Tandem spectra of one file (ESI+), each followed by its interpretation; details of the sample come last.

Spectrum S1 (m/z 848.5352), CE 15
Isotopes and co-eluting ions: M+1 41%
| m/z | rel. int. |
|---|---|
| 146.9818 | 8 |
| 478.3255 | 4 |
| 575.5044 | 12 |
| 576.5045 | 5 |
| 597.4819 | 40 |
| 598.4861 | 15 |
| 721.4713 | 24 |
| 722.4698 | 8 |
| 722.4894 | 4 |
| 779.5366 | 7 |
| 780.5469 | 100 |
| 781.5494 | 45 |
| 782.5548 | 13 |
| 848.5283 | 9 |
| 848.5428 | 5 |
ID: Ion formula probably C45H80NNaO10P+. Another ion of the same compound would help confirm this. Estimated probability 0.90. RT = 15.7 min.
Peak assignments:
- m/z 146.9818 C2H5NaO4P+
- m/z 848.5428 precursor

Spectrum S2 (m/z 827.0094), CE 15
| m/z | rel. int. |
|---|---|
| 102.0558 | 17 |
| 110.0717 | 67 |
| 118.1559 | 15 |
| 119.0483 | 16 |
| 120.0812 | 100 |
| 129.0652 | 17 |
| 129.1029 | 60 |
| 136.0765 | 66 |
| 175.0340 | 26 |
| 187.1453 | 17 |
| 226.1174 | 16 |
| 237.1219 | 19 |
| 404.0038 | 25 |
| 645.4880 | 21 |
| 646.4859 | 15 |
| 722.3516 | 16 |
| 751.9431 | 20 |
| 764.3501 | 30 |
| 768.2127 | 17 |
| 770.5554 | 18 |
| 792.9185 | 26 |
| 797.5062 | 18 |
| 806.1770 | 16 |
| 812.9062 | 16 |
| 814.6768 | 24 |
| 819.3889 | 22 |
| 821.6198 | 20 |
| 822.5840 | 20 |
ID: No formula scored well. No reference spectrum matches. The spectrum may be mixed. RT = 16.0 min

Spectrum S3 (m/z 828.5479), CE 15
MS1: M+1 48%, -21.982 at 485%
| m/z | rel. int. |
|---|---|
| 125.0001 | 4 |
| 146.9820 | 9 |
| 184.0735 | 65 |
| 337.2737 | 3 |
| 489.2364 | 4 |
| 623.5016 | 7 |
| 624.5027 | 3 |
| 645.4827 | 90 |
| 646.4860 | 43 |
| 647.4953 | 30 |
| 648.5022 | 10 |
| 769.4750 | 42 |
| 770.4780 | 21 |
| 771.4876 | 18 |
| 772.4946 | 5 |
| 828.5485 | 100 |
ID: Tentatively the lipid PC 38:6 (C46H80NO8P, [M+Na]+). Estimated probability 0.66. RT = 15.3 min.
Peak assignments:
- m/z 146.9820 C2H5NaO4P+
- m/z 769.4750 C43H71NaO8P+ loss of C3H9N
- m/z 770.4780 C42H70NNaO8P+ loss of C4H10
- m/z 771.4876 C43H73NaO8P+ loss of C3H7N
- m/z 828.5485 precursor

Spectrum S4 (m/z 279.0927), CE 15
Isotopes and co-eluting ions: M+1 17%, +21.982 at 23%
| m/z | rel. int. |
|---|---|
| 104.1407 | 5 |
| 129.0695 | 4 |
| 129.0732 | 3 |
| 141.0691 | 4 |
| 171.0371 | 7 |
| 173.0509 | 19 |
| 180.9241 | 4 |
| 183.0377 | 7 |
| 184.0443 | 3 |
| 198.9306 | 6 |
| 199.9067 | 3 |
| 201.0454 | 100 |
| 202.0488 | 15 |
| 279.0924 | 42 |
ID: [M+H]+ of C18H15OP; best candidate, uncertain: Triphenylphosphine oxide, O=P(c1ccccc1)(c1ccccc1)c1ccccc1. Likely class: Benzene and substituted derivatives. A better scan would help confirm this. Estimated probability 0.57. RT = 16.2 min.
Peak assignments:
- m/z 201.0454 C12H10OP+ loss of C6H6
- m/z 279.0924 precursor
Candidates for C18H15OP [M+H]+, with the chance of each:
- Triphenylphosphine oxide, O=P(c1ccccc1)(c1ccccc1)c1ccccc1: 0.57
- other: 0.43

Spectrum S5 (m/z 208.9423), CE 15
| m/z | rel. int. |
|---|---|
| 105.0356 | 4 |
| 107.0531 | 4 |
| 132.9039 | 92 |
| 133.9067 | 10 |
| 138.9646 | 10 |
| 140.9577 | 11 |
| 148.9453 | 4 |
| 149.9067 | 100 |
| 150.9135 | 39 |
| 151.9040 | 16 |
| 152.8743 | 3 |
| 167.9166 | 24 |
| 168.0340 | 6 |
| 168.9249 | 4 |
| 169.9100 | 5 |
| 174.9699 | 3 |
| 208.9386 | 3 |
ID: Likely inorganic or metal-containing ion. Estimated probability 0.80. The spectrum may be mixed. RT = 16.4 min

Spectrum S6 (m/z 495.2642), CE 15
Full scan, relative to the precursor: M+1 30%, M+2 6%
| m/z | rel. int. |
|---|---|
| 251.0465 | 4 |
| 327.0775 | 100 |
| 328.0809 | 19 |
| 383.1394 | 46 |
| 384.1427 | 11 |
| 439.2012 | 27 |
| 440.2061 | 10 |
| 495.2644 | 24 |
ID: [M+H]+ of C30H39O4P; best candidate, uncertain: tris(4-tert-butylphenyl) phosphate, CC(C)(C)c1ccc(OP(=O)(Oc2ccc(C(C)(C)C)cc2)Oc2ccc(C(C)(C)C)cc2)cc1. Likely class: Organic phosphoric acids and derivatives. Estimated probability 0.51. RT = 15.0 min.
Peak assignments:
- m/z 251.0465 C12H12O4P+
- m/z 327.0775 C18H16O4P+ loss of C12H24
- m/z 383.1394 C22H24O4P+ loss of C8H16
- m/z 439.2012 C26H32O4P+ loss of C4H8
- m/z 495.2644 precursor
Candidates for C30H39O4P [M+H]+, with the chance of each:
- tris(4-tert-butylphenyl) phosphate, CC(C)(C)c1ccc(OP(=O)(Oc2ccc(C(C)(C)C)cc2)Oc2ccc(C(C)(C)C)cc2)cc1: 0.51
- Tris(tert-butylphenyl) phosphate, CC(C)(C)c1ccccc1OP(=O)(Oc1ccccc1C(C)(C)C)Oc1ccccc1C(C)(C)C: 0.09
- tris[4-(2-methylpropyl)phenyl] phosphate, CC(C)Cc1ccc(OP(=O)(Oc2ccc(CC(C)C)cc2)Oc2ccc(CC(C)C)cc2)cc1: 0.06
- other: 0.34

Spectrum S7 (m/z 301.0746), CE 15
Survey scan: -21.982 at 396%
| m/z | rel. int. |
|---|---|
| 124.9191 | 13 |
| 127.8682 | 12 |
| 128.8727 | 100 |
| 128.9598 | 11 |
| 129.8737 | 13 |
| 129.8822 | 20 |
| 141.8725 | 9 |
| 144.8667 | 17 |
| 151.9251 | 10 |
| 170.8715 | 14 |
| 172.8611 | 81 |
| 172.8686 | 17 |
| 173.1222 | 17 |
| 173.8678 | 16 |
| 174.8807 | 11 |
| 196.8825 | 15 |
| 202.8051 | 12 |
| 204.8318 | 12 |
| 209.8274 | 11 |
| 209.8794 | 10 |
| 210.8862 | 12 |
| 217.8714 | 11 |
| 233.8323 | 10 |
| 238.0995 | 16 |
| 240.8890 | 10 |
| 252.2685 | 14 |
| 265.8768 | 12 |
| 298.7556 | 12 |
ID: Composition C18H15NaOP+; not identified further. Another ion of the same compound would help confirm this. Much of the strong signal is not assigned to this ion. RT = 16.3 min

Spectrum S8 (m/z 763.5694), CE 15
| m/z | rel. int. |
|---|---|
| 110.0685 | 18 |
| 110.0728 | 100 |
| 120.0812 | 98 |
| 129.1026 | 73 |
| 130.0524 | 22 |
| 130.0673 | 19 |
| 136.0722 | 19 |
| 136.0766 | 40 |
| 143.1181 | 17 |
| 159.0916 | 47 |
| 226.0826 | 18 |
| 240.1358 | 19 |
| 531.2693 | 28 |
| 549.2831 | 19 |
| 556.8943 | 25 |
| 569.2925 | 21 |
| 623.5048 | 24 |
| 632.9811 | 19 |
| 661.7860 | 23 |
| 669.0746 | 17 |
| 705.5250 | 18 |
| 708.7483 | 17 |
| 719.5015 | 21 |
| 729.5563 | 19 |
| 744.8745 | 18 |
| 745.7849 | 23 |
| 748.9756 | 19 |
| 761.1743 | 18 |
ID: No formula scored well. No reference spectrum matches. The spectrum may be mixed. RT = 16.0 min

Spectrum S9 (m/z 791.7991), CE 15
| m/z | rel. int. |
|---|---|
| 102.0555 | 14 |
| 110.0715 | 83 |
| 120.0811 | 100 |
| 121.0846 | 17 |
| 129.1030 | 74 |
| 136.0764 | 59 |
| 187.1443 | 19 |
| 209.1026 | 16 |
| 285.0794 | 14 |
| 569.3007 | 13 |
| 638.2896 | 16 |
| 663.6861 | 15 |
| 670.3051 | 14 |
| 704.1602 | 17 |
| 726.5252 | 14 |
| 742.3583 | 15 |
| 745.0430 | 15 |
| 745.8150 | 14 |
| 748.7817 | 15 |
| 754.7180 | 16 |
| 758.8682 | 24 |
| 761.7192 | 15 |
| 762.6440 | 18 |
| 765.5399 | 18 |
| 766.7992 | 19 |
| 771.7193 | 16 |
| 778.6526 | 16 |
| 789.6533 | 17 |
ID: No formula scored well. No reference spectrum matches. The spectrum may be mixed. RT = 16.0 min

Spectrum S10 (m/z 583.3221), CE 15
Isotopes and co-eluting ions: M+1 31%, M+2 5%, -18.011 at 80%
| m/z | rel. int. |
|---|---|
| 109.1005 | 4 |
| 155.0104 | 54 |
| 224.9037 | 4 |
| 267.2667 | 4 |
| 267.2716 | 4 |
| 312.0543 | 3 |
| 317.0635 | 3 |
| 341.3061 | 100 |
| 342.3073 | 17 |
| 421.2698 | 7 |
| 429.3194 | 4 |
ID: Likely the lipid LPI 18:0 (C27H53O12P, [M+H-H2O]+). Estimated probability 0.88. RT = 15.8 min.
Peak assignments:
- m/z 109.1005 C8H13+
- m/z 155.0104 C3H8O5P+
- m/z 267.2667 C18H35O+
- m/z 341.3061 C21H41O3+
- m/z 421.2698 C21H42O6P+ loss of C6H10O5
- m/z 429.3194 C24H45O6+ loss of C3H7O5P

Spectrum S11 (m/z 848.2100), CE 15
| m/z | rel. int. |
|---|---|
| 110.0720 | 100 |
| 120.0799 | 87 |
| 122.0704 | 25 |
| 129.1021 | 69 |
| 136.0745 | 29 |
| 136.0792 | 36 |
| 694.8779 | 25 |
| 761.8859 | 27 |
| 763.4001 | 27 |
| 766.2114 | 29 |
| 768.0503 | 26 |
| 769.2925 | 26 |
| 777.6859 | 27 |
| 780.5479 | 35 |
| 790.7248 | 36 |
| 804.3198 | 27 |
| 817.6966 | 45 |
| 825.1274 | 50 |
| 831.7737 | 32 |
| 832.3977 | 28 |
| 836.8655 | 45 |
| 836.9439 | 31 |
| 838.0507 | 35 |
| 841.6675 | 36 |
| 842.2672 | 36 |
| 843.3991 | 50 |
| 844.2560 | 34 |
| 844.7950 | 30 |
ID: No formula scored well. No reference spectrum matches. The spectrum may be mixed. RT = 16.0 min

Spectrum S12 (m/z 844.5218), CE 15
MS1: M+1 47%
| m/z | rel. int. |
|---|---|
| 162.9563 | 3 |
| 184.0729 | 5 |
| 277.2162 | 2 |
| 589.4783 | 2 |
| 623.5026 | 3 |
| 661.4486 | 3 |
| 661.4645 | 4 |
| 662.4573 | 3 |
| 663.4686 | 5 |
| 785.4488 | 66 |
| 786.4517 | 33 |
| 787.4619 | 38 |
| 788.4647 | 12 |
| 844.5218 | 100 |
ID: Likely the lipid PC 38:6 (C46H80NO8P, [M+K]+). Another ion of the same compound would help confirm this. Estimated probability 0.80. RT = 15.2 min.
Peak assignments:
- m/z 162.9563 C2H5KO4P+
- m/z 785.4488 C43H71KO8P+ loss of C3H9N
- m/z 786.4517 C42H70KNO8P+ loss of C4H10
- m/z 787.4619 C43H73KO8P+ loss of C3H7N
- m/z 844.5218 precursor

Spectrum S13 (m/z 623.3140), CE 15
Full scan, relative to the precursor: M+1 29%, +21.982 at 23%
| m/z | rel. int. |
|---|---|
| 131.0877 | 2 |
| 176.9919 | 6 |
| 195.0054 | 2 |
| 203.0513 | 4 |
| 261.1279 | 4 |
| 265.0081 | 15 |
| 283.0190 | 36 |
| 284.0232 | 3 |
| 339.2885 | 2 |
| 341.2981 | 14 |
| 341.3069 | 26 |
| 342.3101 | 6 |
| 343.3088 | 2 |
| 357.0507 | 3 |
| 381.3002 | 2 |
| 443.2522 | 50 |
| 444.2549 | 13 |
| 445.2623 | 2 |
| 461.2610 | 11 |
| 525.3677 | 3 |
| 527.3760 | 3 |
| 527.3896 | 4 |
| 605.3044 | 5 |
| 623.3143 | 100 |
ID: Likely the lipid LPI 18:0 (C27H53O12P, [M+Na]+). Estimated probability 0.87. RT = 15.6 min.
Peak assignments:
- m/z 176.9919 C3H7NaO5P+
- m/z 203.0513 C6H12NaO6+
- m/z 261.1279 C19H17O+
- m/z 265.0081 C6H11NaO8P+
- m/z 283.0190 C6H13NaO9P+
- m/z 341.3069 C21H41O3+
- m/z 443.2522 C21H41NaO6P+ loss of C6H12O6
- m/z 605.3044 C27H51NaO11P+ loss of H2O
- m/z 623.3143 precursor

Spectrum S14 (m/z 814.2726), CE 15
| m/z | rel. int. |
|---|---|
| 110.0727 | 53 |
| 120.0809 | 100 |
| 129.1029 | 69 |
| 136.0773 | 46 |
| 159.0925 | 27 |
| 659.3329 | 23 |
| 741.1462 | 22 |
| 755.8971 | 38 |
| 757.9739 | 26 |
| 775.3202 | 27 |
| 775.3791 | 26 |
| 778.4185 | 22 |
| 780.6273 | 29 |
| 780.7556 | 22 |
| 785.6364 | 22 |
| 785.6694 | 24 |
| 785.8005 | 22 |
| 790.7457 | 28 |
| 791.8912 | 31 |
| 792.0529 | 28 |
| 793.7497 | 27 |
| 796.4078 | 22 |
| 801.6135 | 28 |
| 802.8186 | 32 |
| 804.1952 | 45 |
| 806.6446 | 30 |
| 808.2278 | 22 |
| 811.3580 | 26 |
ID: Likely multiply charged ion. Another ion of the same compound would help confirm this. Estimated probability 0.90. The spectrum may be mixed. RT = 15.9 min

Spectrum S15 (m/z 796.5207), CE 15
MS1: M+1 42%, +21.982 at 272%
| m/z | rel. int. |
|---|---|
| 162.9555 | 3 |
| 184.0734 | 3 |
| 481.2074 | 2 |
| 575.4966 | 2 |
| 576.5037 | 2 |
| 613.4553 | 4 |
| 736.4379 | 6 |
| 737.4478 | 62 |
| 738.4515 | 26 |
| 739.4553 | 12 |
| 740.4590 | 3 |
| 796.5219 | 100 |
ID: Likely the lipid PC 34:2 (C42H80NO8P, [M+K]+). Another ion of the same compound would help confirm this. Estimated probability 0.83. RT = 15.5 min.
Peak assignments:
- m/z 162.9555 C2H5KO4P+
- m/z 737.4478 C39H71KO8P+ loss of C3H9N
- m/z 796.5219 precursor

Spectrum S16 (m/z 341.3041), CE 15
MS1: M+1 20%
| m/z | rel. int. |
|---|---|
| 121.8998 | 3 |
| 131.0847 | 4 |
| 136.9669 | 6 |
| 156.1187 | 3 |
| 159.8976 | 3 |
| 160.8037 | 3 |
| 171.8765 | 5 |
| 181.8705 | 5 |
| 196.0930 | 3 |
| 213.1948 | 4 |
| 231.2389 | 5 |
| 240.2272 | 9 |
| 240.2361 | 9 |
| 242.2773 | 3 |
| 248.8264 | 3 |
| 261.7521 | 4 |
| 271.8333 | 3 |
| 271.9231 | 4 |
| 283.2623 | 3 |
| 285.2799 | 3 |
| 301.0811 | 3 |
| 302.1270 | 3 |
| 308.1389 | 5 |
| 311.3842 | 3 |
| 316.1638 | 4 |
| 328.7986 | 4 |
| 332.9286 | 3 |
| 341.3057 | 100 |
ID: Ion formula probably C21H41O3+. A better scan would help confirm this. RT = 15.6 min

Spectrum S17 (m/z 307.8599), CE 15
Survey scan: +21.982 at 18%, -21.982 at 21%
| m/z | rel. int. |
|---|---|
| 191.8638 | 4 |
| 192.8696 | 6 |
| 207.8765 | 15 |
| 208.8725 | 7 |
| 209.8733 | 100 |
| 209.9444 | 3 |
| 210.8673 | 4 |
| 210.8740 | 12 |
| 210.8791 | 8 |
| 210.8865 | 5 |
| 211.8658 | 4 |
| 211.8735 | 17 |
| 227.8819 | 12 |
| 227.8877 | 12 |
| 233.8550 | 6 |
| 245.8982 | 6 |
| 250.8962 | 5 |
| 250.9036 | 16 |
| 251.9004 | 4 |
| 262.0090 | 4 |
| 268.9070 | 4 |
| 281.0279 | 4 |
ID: Likely inorganic or metal-containing ion. Estimated probability 0.80. RT = 16.6 min

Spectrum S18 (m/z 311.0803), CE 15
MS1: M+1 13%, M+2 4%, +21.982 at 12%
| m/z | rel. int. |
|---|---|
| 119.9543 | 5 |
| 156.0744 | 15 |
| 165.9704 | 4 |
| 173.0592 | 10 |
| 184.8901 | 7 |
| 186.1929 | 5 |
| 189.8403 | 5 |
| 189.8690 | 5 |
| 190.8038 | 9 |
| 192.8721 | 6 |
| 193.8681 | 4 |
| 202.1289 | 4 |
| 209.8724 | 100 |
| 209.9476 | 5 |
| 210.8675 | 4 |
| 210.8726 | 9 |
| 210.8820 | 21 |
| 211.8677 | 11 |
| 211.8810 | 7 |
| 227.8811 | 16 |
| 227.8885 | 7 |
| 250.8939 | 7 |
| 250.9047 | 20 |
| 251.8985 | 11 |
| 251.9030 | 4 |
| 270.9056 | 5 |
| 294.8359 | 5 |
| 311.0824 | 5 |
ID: Ion formula probably C12H15N4O4S+. Much of the strong signal is not assigned to this ion. RT = 16.8 min

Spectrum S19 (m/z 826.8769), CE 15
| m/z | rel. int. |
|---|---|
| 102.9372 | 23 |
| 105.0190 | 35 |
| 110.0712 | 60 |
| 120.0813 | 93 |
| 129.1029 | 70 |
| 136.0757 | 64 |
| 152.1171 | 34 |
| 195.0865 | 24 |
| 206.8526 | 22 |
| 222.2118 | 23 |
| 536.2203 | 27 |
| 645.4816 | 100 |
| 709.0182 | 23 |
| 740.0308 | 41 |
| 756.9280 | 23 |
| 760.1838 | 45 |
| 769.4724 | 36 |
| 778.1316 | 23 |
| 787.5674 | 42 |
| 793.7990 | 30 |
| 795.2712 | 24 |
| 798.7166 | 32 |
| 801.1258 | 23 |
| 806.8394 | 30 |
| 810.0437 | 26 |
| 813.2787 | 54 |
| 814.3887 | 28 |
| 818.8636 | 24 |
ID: No formula scored well. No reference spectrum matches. The spectrum may be mixed. RT = 15.9 min

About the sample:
Mass spectrometer: Waters SYNAPT G2-S
